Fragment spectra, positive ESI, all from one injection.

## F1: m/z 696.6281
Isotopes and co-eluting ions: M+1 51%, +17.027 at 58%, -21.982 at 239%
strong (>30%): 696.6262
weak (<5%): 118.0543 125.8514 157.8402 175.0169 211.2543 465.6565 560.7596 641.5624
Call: Ion formula probably C44H83NNaO3+. Another ion of the same compound would help confirm this. RT = 9.1 min Collision energy 23.

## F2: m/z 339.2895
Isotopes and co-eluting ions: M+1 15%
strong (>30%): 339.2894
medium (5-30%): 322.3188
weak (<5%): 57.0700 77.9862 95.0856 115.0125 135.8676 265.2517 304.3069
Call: The ion is C21H39O3+. May be an in-source fragment. RT = 9.1 min Collision energy 23.

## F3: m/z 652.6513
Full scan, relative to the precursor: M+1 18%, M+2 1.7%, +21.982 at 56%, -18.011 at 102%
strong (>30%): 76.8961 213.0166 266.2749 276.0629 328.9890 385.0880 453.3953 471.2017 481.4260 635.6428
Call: Ion formula probably C42H84NO3+. What was isolated is the M+2 isotope of that ion. RT = 9.3 min Collision energy 23.

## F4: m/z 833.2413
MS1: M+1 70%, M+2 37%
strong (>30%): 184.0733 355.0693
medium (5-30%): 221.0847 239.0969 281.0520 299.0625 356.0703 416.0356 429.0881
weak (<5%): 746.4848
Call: Reads as siloxane background ion. (p = 0.95). RT = 9.7 min Collision energy 23.

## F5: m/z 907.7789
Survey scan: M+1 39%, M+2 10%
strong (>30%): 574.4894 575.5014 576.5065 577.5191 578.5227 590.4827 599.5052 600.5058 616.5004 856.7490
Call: Ion formula probably C55H104NO8+. What was isolated is the M+1 isotope of that ion. RT = 9.9 min Collision energy 23.

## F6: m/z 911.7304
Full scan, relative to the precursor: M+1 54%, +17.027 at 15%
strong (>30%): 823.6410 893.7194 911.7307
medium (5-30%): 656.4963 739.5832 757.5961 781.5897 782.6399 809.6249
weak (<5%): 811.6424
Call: Ion formula probably C55H100NaO8+. RT = 9.9 min Collision energy 23.
Peak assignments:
- 739.5832 = C45H80NaO6+ (C10H20O2 lost)
- 782.6399 = C48H87NaO6+•
- 809.6249 = C49H86NaO7+ (C6H14O lost)
- 811.6424 = C49H88NaO7+ (C6H12O lost)
- 823.6410 = C50H88NaO7+ (C5H12O lost)
- 893.7194 = C55H98NaO7+ (H2O lost)
- 911.7307 = C55H100NaO8+ (precursor)

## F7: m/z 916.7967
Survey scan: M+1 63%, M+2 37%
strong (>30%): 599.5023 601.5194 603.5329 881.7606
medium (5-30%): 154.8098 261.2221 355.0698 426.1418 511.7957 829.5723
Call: Ion formula probably C57H106NO7+. RT = 10.1 min Collision energy 23.
Peak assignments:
- 261.2221 = C18H29O+
- 599.5023 = C39H67O4+
- 601.5194 = C39H69O4+
- 603.5329 = C39H71O4+
- 881.7606 = C57H101O6+ (H2O + NH3 lost)

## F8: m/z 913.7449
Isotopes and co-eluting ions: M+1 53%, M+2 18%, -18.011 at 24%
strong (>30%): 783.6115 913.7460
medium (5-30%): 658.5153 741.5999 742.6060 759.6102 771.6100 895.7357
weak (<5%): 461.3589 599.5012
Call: Ion formula probably C55H102NaO8+. RT = 10.2 min Collision energy 23.
Peak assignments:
- 461.3589 = C27H50NaO4+
- 599.5012 = C37H68NaO4+
- 658.5153 = C39H71NaO6+•
- 741.5999 = C45H82NaO6+ (C10H20O2 lost)
- 759.6102 = C45H84NaO7+ (C10H18O lost)
- 771.6100 = C46H84NaO7+ (C9H18O lost)
- 783.6115 = C47H84NaO7+ (C8H18O lost)
- 895.7357 = C55H100NaO7+ (H2O lost)
- 913.7460 = C55H102NaO8+ (precursor)

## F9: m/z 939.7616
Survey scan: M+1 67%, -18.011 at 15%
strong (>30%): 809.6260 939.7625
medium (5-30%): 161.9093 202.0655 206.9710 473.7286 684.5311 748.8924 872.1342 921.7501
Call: Ion formula probably C57H104NaO8+. RT = 10.3 min Collision energy 23.
Peak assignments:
- 684.5311 = C41H73NaO6+•
- 809.6260 = C49H86NaO7+ (C8H18O lost)
- 921.7501 = C57H102NaO7+ (H2O lost)
- 939.7625 = C57H104NaO8+ (precursor)

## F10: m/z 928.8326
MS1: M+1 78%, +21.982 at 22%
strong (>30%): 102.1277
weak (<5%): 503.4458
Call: Ion formula probably C59H110NO6+. Class: Glycerolipids. (p = 0.82). RT = 11.2 min Collision energy 23.

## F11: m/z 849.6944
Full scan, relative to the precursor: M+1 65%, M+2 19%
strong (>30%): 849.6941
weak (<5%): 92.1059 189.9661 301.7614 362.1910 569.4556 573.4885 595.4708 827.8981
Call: Ion formula probably C53H94NaO6+. (p = 0.57). RT = 11.2 min Collision energy 23.
Peak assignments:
- 569.4556 = C37H61O4+
- 573.4885 = C37H65O4+
- 849.6941 = C53H94NaO6+ (precursor)

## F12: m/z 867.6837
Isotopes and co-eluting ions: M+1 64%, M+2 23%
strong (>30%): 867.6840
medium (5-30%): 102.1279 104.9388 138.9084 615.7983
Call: Ion formula probably C53H96KO6+. Another ion of the same compound would help confirm this. RT = 11.6 min Collision energy 23.

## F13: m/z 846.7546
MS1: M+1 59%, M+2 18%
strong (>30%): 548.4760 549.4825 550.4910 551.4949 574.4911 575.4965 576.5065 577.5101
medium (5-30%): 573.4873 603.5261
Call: Ion formula probably C53H100NO6+. Another ion of the same compound would help confirm this. RT = 11.7 min Collision energy 23.

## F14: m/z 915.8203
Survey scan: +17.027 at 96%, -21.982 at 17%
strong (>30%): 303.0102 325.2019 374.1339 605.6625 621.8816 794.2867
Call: Ion formula probably C58H108NO6+. What was isolated is the M+1 isotope of that ion. RT = 11.7 min Collision energy 23.

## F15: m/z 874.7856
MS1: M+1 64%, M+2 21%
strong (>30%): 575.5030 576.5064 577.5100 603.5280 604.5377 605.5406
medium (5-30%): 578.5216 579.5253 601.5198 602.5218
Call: The ion is C55H104NO6+. RT = 12.0 min Collision energy 23.

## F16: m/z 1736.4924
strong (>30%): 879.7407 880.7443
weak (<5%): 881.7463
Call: The ion is C110H200NaO12+. Another ion of the same compound would help confirm this. Some main peaks are unassigned, so the spectrum may be mixed. RT = 12.0 min Collision energy 23.

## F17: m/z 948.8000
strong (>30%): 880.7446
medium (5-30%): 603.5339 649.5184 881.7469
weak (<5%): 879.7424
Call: Ion formula probably C61H106NO6+. The spectrum may be mixed. RT = 12.0 min Collision energy 23.

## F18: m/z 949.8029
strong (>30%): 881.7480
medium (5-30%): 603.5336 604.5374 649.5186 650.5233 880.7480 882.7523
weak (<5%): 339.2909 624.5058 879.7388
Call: The ion is C61H106NO6+. Class: Glycerolipids. What was isolated is the M+1 isotope of that ion. (p = 0.94). RT = 12.1 min Collision energy 23.

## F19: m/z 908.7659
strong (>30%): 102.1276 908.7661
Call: Ion formula probably C56H103NNaO6+. Another ion of the same compound would help confirm this. (p = 0.84) The spectrum may be mixed. RT = 12.2 min Collision energy 23.
Peak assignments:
- 102.1276 = C6H16N+
- 908.7661 = C56H103NNaO6+ (precursor)

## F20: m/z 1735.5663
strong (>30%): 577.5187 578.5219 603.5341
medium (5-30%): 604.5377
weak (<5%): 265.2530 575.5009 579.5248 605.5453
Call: The ion is C110H208NO12+. Another ion of the same compound would help confirm this. Some main peaks are unassigned, so the spectrum may be mixed. RT = 12.3 min Collision energy 23.

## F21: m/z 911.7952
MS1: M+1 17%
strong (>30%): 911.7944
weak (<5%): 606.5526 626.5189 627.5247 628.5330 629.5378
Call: Ion formula probably C57H106NaO6+. What was isolated is the M+2 isotope of that ion. RT = 12.7 min Collision energy 23.

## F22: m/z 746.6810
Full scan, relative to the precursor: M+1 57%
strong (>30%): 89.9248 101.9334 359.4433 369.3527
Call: Ion formula probably C51H88NO2+. Some main peaks are unassigned, so the spectrum may be mixed. RT = 12.8 min Collision energy 23.

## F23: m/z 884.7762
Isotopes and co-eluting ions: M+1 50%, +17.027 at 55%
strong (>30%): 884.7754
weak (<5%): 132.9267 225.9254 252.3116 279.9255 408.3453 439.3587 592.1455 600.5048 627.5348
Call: The ion is C55H104NaO6+. What was isolated is the M+1 isotope of that ion. RT = 12.8 min Collision energy 23.

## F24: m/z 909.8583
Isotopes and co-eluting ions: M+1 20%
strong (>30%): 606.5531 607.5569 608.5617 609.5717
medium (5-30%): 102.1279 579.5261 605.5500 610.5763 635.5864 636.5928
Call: The ion is C56H113N2O6+. Another ion of the same compound would help confirm this. RT = 13.1 min Collision energy 23.

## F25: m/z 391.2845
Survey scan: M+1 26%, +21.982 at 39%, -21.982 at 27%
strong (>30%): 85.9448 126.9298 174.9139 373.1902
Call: Ion formula probably C24H39O4+. Some main peaks are unassigned, so the spectrum may be mixed. RT = 13.9 min Collision energy 23.

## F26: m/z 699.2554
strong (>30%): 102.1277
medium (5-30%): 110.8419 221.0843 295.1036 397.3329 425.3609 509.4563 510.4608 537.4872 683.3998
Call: No formula scored well. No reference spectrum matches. The spectrum may be mixed. RT = 15.2 min Collision energy 23.

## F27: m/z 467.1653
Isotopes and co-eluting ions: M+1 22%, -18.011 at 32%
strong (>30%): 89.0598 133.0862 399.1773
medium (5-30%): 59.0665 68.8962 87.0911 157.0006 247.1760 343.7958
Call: No formula scored well. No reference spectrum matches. RT = 17.7 min Collision energy 23.

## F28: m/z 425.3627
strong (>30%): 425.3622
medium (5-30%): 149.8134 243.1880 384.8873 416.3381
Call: Ion formula probably C26H49O4+. This scan alone may not settle the call. The spectrum may be mixed. RT = 22.3 min Collision energy 23.

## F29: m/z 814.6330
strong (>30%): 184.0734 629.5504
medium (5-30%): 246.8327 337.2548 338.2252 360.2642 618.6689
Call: Likely formula C46H88NO8P ([M+H]+, ion C46H89NO8P+). Class: Glycerophospholipids. This scan alone may not settle the call. (p = 0.84) The spectrum may be mixed. RT = 22.5 min Collision energy 23.
Peak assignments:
- 184.0734 = C5H15NO4P+
- 629.5504 = C41H73O4+ (C5H16NO4P lost)

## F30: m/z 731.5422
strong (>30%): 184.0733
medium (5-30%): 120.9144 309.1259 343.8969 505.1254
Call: Probably PC 32:2, C40H76NO8P, as [M+H]+. What was isolated is the M+1 isotope of that ion. (p = 0.74). RT = 22.5 min Collision energy 23.

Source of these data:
Organism or sample type: Homo sapiens
Mass spectrometer: Thermo Orbitrap Exploris 240
Preparation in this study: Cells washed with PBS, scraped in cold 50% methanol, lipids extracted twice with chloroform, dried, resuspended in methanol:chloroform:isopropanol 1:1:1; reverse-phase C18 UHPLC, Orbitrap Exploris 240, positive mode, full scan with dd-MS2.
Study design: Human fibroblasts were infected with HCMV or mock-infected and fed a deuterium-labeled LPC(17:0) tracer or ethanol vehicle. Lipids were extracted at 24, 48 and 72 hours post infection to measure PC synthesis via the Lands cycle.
This injection: treatment: mock infection; time: 24 hours post infection; strain: HFF-hTERT fibroblasts; material: cultured fibroblast cells
Dataset: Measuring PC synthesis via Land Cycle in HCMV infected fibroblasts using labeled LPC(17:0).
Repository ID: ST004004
